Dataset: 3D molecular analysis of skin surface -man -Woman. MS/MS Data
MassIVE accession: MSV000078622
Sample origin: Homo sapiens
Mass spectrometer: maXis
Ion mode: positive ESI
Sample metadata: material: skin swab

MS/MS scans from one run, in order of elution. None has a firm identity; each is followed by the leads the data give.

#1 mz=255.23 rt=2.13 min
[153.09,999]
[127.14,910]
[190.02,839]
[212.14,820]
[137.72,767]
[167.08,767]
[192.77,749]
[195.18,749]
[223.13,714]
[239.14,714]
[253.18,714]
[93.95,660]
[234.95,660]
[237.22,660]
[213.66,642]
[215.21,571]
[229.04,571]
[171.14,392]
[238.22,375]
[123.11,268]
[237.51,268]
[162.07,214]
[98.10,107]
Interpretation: Tentative composition C16H31O2+. The call may need more than this one scan.

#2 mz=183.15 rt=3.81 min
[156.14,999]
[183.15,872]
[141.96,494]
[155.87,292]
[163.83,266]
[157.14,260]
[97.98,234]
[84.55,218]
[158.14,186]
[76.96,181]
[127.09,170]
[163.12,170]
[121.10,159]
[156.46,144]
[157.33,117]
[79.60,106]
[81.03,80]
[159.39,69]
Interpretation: The ion is C10H19N2O+. This scan alone may not settle the call.

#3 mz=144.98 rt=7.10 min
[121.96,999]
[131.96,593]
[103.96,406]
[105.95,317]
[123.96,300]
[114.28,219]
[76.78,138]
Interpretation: Tentative composition C5H2N2NaS+. The call may need more than this one scan.

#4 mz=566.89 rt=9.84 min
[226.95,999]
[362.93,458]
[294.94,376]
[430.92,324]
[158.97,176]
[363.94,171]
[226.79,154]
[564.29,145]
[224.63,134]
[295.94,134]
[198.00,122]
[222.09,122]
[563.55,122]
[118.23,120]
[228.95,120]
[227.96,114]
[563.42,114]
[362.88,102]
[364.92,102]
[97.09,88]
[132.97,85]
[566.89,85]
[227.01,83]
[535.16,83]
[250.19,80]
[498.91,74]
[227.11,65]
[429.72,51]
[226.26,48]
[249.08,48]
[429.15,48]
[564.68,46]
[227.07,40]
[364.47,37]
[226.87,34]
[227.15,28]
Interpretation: Reads as inorganic or metal-containing ion. This scan alone may not settle the call. Estimated probability 0.70.
